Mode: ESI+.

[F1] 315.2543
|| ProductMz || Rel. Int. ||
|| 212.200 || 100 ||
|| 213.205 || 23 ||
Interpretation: Candidate ion formulas, none certain: C19H31N4+ 0.13. Retention 4.0 min.

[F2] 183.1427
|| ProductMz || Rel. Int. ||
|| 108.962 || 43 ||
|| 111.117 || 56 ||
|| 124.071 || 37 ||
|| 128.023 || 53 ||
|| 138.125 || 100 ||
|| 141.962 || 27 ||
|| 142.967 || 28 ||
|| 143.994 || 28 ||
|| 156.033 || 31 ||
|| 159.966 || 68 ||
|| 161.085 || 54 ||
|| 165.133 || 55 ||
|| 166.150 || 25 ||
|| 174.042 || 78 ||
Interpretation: Losses from the precursor: H2O to 165.133, C3H9N to 124.071. Retention 4.2 min.

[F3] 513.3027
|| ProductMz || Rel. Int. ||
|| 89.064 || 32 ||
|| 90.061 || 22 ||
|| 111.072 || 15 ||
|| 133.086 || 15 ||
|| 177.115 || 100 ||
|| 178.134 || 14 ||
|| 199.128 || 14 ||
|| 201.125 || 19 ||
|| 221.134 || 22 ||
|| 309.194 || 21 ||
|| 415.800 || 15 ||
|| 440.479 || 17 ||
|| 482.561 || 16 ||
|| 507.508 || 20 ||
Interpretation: No annotation. Retention 5.1 min.

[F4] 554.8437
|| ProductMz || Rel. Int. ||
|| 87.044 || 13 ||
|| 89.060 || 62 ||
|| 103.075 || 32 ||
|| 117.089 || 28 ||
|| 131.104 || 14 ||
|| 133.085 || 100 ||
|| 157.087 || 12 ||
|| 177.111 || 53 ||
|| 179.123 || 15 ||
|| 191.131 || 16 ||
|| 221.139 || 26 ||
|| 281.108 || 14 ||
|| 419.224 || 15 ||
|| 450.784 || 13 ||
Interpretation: Small ions: 89.060 C4H9O2+, 87.044 C4H7O2+. Often a marker: 89.060 (polyethylene glycol unit); isomers are possible. Retention 5.1 min.

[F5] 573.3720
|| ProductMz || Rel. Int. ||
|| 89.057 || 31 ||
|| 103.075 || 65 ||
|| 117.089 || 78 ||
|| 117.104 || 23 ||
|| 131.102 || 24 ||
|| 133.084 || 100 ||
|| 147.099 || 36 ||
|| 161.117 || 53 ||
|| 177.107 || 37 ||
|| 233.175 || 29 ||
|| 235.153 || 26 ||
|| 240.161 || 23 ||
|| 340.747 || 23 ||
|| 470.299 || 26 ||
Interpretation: Small ions: 117.104 C5H13N2O+. Retention 5.3 min.

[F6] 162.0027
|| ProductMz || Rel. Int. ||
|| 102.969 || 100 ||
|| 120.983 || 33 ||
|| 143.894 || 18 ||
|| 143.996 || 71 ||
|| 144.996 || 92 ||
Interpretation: Reads as inorganic or metal-containing ion. A better scan would help confirm this. Retention 4.8 min.

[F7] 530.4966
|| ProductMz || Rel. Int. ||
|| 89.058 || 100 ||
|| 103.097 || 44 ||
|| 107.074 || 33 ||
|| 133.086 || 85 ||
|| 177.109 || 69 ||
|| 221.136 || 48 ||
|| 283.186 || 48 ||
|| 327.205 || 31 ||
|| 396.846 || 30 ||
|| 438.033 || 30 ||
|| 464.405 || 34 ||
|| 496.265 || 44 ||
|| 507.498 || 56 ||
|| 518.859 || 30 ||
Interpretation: Small ions: 103.097 C3H11N4+, 89.058 C4H9O2+. Often a marker: 89.058 (polyethylene glycol unit); isomers are possible. Retention 4.3 min.

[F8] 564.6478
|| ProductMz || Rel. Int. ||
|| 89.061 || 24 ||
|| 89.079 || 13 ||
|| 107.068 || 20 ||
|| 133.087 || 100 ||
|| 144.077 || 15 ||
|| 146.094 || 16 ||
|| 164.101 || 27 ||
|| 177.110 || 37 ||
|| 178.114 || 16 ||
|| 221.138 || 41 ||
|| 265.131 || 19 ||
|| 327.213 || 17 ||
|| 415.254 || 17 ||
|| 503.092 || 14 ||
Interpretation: Small ions: 89.061 C4H9O2+. Often a marker: 89.061 (polyethylene glycol unit); isomers are possible. Retention 3.9 min.

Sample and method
Source: Homo sapiens
Instrument: maXis
Extract: ethanol-water 1:1
Material: facial skin swab
Clinical group: healthy
Method: C18 reverse phase, ESI positive, maXis
Data set: Shiseido skin samples
